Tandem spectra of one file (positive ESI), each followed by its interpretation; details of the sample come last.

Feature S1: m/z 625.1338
463.088	100	C21H19O12+
163.039	42	C9H7O3+
464.086	28
325.094	27	C15H17O8+
625.138	20	C27H29O17+ precursor
287.049	11
85.029	6	C4H5O2+
465.091	5
129.055	4	C6H9O3+
326.094	4
309.097	4
164.049	3
147.065	3
471.144	2
Result: Tentatively Luteolin 7-glucuronide-3'-glucoside, O=C(O)C1OC(Oc2cc(O)c3c(=O)cc(-c4ccc(O)c(OC5OC(CO)C(O)C(O)C5O)c4)oc3c2)C(O)C(O)C1O or a related isomer (C27H28O17, [M+H]+). This scan alone may not settle the call. Estimated probability 0.50. Retention 336 s.

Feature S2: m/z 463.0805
287.054	100	C15H11O6+
288.058	15
105.036	8
197.080	7	C10H13O4+
179.068	7
268.095	4
121.060	4
249.078	3
127.042	3
267.079	3
408.378	2
97.026	2
289.047	2
Result: The ion is C21H19O12+. Class: Flavonoids. This scan alone may not settle the call. Estimated probability 0.97. Retention 422 s.
Possible structures (probability): O=C(O)C1OC(Oc2cc3c(O)cc(O)cc3[o+]c2-c2ccc(O)c(O)c2)C(O)C(O)C1O as [M]+: 0.09 | O=C(O)C1OC(Oc2cc(O)c3cc(O)c(-c4ccc(O)c(O)c4)[o+]c3c2)C(O)C(O)C1O as [M]+: 0.05 | Luteolin 7-glucuronide, O=C(O)C1OC(Oc2cc(O)c3c(=O)cc(-c4ccc(O)c(O)c4)oc3c2)C(O)C(O)C1O as [M+H]+: 0.03 | other: 0.83

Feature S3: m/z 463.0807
287.055	100	C15H11O6+
463.086	19	C21H19O12+ precursor
288.060	17
289.064	5
105.034	5	C7H5O+
197.080	3
123.045	2
267.087	2
182.098	1
121.025	1
249.075	1
394.674	1
Result: The ion is C21H19O12+. Class: Flavonoids. This scan alone may not settle the call. Estimated probability 0.97. Retention 423 s.
Possible structures (probability): O=C(O)C1OC(Oc2cc3c(O)cc(O)cc3[o+]c2-c2ccc(O)c(O)c2)C(O)C(O)C1O as [M]+: 0.09 | O=C(O)C1OC(Oc2cc(O)c3cc(O)c(-c4ccc(O)c(O)c4)[o+]c3c2)C(O)C(O)C1O as [M]+: 0.05 | Luteolin 7-glucuronide, O=C(O)C1OC(Oc2cc(O)c3c(=O)cc(-c4ccc(O)c(O)c4)oc3c2)C(O)C(O)C1O as [M+H]+: 0.03 | other: 0.83

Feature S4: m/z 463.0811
287.056	100	C15H11O6+
288.057	15
289.063	3
249.077	2
105.036	2
145.103	2
289.110	2
135.113	2
57.036	1
163.053	1
85.029	1
198.126	1
Result: The ion is C21H19O12+. Class: Flavonoids. This scan alone may not settle the call. Estimated probability 0.95. Retention 424 s.
Possible structures (probability): O=C(O)C1OC(Oc2cc3c(O)cc(O)cc3[o+]c2-c2ccc(O)c(O)c2)C(O)C(O)C1O as [M]+: 0.09 | O=C(O)C1OC(Oc2cc(O)c3cc(O)c(-c4ccc(O)c(O)c4)[o+]c3c2)C(O)C(O)C1O as [M]+: 0.05 | Luteolin 7-glucuronide, O=C(O)C1OC(Oc2cc(O)c3c(=O)cc(-c4ccc(O)c(O)c4)oc3c2)C(O)C(O)C1O as [M+H]+: 0.03 | other: 0.83

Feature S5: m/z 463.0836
287.056	100	C15H11O6+
463.087	32	C21H19O12+ precursor
288.059	20
149.056	2
105.035	2
289.066	1
Result: The ion is C21H19O12+. Class: Flavonoids. This scan alone may not settle the call. Estimated probability 0.97. Retention 425 s.
Possible structures (probability): O=C(O)C1OC(Oc2cc3c(O)cc(O)cc3[o+]c2-c2ccc(O)c(O)c2)C(O)C(O)C1O as [M]+: 0.09 | O=C(O)C1OC(Oc2cc(O)c3cc(O)c(-c4ccc(O)c(O)c4)[o+]c3c2)C(O)C(O)C1O as [M]+: 0.05 | Luteolin 7-glucuronide, O=C(O)C1OC(Oc2cc(O)c3c(=O)cc(-c4ccc(O)c(O)c4)oc3c2)C(O)C(O)C1O as [M+H]+: 0.03 | other: 0.83

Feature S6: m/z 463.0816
287.054	100	C15H11O6+
288.057	17
289.060	3
197.082	1
Result: The ion is C21H19O12+. Class: Flavonoids. This scan alone may not settle the call. Estimated probability 0.96. Retention 426 s.
Possible structures (probability): O=C(O)C1OC(Oc2cc3c(O)cc(O)cc3[o+]c2-c2ccc(O)c(O)c2)C(O)C(O)C1O as [M]+: 0.09 | O=C(O)C1OC(Oc2cc(O)c3cc(O)c(-c4ccc(O)c(O)c4)[o+]c3c2)C(O)C(O)C1O as [M]+: 0.05 | Luteolin 7-glucuronide, O=C(O)C1OC(Oc2cc(O)c3c(=O)cc(-c4ccc(O)c(O)c4)oc3c2)C(O)C(O)C1O as [M+H]+: 0.03 | other: 0.83

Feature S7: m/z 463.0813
287.056	100	C15H11O6+
463.087	27	C21H19O12+ precursor
288.060	16
289.060	3
329.055	1
287.190	1
61.958	1
105.033	1
Result: The ion is C21H19O12+. Class: Flavonoids. This scan alone may not settle the call. Estimated probability 0.95. Retention 426 s.
Possible structures (probability): O=C(O)C1OC(Oc2cc3c(O)cc(O)cc3[o+]c2-c2ccc(O)c(O)c2)C(O)C(O)C1O as [M]+: 0.09 | O=C(O)C1OC(Oc2cc(O)c3cc(O)c(-c4ccc(O)c(O)c4)[o+]c3c2)C(O)C(O)C1O as [M]+: 0.05 | Luteolin 7-glucuronide, O=C(O)C1OC(Oc2cc(O)c3c(=O)cc(-c4ccc(O)c(O)c4)oc3c2)C(O)C(O)C1O as [M+H]+: 0.03 | other: 0.83

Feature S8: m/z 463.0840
287.055	100	C15H11O6+
463.087	24	C21H19O12+ precursor
288.059	11
289.069	2
143.095	1
431.293	1
Result: The ion is C21H19O12+. Class: Flavonoids. This scan alone may not settle the call. Estimated probability 0.97. Retention 427 s.
Possible structures (probability): O=C(O)C1OC(Oc2cc3c(O)cc(O)cc3[o+]c2-c2ccc(O)c(O)c2)C(O)C(O)C1O as [M]+: 0.09 | O=C(O)C1OC(Oc2cc(O)c3cc(O)c(-c4ccc(O)c(O)c4)[o+]c3c2)C(O)C(O)C1O as [M]+: 0.05 | Luteolin 7-glucuronide, O=C(O)C1OC(Oc2cc(O)c3c(=O)cc(-c4ccc(O)c(O)c4)oc3c2)C(O)C(O)C1O as [M+H]+: 0.03 | other: 0.83

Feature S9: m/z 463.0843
287.055	100	C15H11O6+
463.085	23	C21H19O12+ precursor
288.058	14
289.053	2
Result: The ion is C21H19O12+. Class: Flavonoids. This scan alone may not settle the call. Estimated probability 0.97. Retention 428 s.
Possible structures (probability): O=C(O)C1OC(Oc2cc3c(O)cc(O)cc3[o+]c2-c2ccc(O)c(O)c2)C(O)C(O)C1O as [M]+: 0.09 | O=C(O)C1OC(Oc2cc(O)c3cc(O)c(-c4ccc(O)c(O)c4)[o+]c3c2)C(O)C(O)C1O as [M]+: 0.05 | Luteolin 7-glucuronide, O=C(O)C1OC(Oc2cc(O)c3c(=O)cc(-c4ccc(O)c(O)c4)oc3c2)C(O)C(O)C1O as [M+H]+: 0.03 | other: 0.83

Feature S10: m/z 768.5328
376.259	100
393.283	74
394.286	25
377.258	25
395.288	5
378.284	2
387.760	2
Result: Tentative composition C42H70N7O6+. This ion alone may not settle the call. Estimated probability 0.57. Retention 773 s.

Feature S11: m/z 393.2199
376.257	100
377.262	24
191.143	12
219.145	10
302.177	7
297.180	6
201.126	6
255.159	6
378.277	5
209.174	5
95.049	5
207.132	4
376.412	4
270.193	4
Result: Tentative composition C29H29O+. May be an in-source fragment. Some main peaks are unassigned, so the spectrum may be mixed. Retention 791 s.

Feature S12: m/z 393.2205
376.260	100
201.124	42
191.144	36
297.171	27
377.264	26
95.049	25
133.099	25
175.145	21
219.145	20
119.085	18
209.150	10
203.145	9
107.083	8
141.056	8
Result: Tentative composition C29H29O+. May be an in-source fragment. Some main peaks are unassigned, so the spectrum may be mixed. Retention 793 s.

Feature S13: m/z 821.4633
375.217	100	C22H31O5+
297.175	57
393.228	44	C22H33O6+
357.211	22	C15H33O9+
376.224	21
315.196	16	C20H27O3+
113.096	16	C7H13O+
309.170	16	C17H25O5+
333.208	15	C20H29O4+
298.177	14
394.241	12
201.125	11	C14H17O+
205.155	9
411.238	7	C22H35O7+
Result: Tentative composition C44H69O14+. Estimated probability 0.84. Retention 794 s.

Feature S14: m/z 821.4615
375.217	100	C22H31O5+
393.225	52
297.174	44
315.192	29	C20H27O3+
376.227	29
113.096	27	C7H13O+
309.172	27	C17H25O5+
357.206	21	C22H29O4+
333.207	18	C20H29O4+
201.127	14	C14H17O+
394.238	12
175.147	11	C13H19+
298.179	10
323.184	8	C18H27O5+
Result: Tentative composition C44H69O14+. Estimated probability 0.84. Retention 795 s.

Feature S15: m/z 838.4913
393.225	100
411.239	71	C22H35O7+
375.214	65
428.263	37	C22H38NO7+
394.226	32
376.218	21
315.185	19
333.207	17	C20H29O4+
297.176	16
309.167	15
412.238	13
429.267	13
357.207	9
113.094	6	C7H13O+
Result: Tentative composition C44H72NO14+. This ion alone may not settle the call. Estimated probability 0.78. Retention 795 s.

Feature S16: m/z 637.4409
301.214	100	C20H29O2+
319.226	94	C20H31O3+
320.227	25
302.218	21
219.174	6	C15H23O+
273.224	5	C19H29O+
283.210	5
303.215	3
227.176	3
257.193	3
217.163	2
201.164	2
175.112	2
319.107	2
Result: Tentative composition C40H61O6+. Estimated probability 0.87. Retention 892 s.

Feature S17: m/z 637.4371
319.226	100	C20H31O3+
301.215	96	C20H29O2+
320.230	22
302.217	21
273.220	7	C19H29O+
219.174	5	C15H23O+
283.202	4
257.192	3
274.220	3
303.227	2
257.243	2
321.236	2
255.203	2
284.195	2
Result: Tentative composition C40H61O6+. This scan alone may not settle the call. Estimated probability 0.85. Retention 893 s.

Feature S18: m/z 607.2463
607.254	100	C32H40NaO10+ precursor
547.236	4
579.251	4	C31H40NaO9+ (loss of CO)
580.274	3
131.087	3	C10H11+
493.379	3
Result: Tentative composition C32H40NaO10+. Estimated probability 0.51. Retention 1148 s.

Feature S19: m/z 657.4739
303.231	100	C20H31O2+
321.243	58	C20H33O3+
304.235	27
275.230	18
285.217	14
319.226	13	C20H31O3+
320.232	9
597.473	7
470.139	6
257.225	6	C19H29+
219.179	6
641.503	6
605.444	6	C36H61O7+ (loss of C4H4)
301.211	6
Result: Tentative composition C40H65O7+. Estimated probability 0.56. Retention 1236 s.

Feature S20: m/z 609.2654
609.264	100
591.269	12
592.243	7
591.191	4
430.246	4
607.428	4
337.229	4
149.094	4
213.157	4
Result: Tentative composition C32H42NaO10+. This scan alone may not settle the call. Retention 1238 s.

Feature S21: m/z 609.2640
609.269	100	C32H42NaO10+ precursor
591.251	11	C32H40NaO9+ (loss of H2O)
531.249	5
591.357	4
592.257	4
559.263	2
532.233	2
549.226	2
Result: Tentative composition C32H42NaO10+. This scan alone may not settle the call. Estimated probability 0.77. Retention 1239 s.

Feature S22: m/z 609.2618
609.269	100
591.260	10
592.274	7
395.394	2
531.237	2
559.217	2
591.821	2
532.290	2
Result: Tentative composition C32H42NaO10+. This scan alone may not settle the call. Retention 1239 s.

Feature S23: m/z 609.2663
609.269	100	C32H42NaO10+ precursor
591.255	14	C32H40NaO9+ (loss of H2O)
592.263	3
413.384	2
559.245	2	C28H40NaO10+ (loss of C4H2)
531.237	2
251.195	2
418.393	2
320.291	1
Result: Tentative composition C32H42NaO10+. This scan alone may not settle the call. Estimated probability 0.74. Retention 1240 s.

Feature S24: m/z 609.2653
609.267	100	C32H42NaO10+ precursor
591.258	11	C32H40NaO9+ (loss of H2O)
592.260	3
531.238	3
560.214	2
593.266	2
271.251	1
249.168	1	C12H25O5+
95.095	1
549.259	1
559.304	1
Result: Tentative composition C32H42NaO10+. This scan alone may not settle the call. Estimated probability 0.75. Retention 1241 s.

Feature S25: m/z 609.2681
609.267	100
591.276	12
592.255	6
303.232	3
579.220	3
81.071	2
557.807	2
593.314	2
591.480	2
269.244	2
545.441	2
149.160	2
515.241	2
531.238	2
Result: Tentative composition C32H42NaO10+. This scan alone may not settle the call. Retention 1242 s.

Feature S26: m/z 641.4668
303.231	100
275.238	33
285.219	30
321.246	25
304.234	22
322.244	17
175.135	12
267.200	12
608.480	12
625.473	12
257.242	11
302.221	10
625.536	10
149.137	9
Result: Tentative composition C40H63O6+. What was isolated is the M+2 isotope of that ion. Estimated probability 0.69. Retention 1358 s.

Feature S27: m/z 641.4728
303.230	100	C20H31O2+
321.241	59	C20H33O3+
275.234	31	C19H31O+
285.221	31	C20H29O+
304.230	21
625.481	17
159.115	15	C12H15+
257.228	14	C19H29+
149.132	12	C11H17+
607.463	9
213.161	9
322.246	8
625.561	8
205.165	8
Result: Tentative composition C40H65O6+. Estimated probability 0.54. Retention 1360 s.

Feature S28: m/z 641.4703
303.235	100	C20H31O2+
321.241	50	C20H33O3+
304.226	33
275.240	23	C19H31O+
625.475	22
285.223	19	C20H29O+
322.244	15
607.477	12
163.150	10
149.131	10	C11H17+
626.497	9
257.229	8	C19H29+
173.130	8
177.128	8	C12H17O+
Result: Tentative composition C40H65O6+. This scan alone may not settle the call. Estimated probability 0.73. Retention 1361 s.

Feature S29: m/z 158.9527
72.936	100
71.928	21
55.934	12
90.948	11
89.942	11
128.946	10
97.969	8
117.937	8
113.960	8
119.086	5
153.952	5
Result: Likely inorganic or metal-containing ion. Estimated probability 0.80. Retention 1667 s.

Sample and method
Species: Eremophila verticillata
Instrument: micrOTOF-Q II
This injection: setting: southwestern temperate; phylogenetic clade: h3; material: leaf extract
Data set: Plant tribe Myoporeae: 291 species and subspecies
Keywords: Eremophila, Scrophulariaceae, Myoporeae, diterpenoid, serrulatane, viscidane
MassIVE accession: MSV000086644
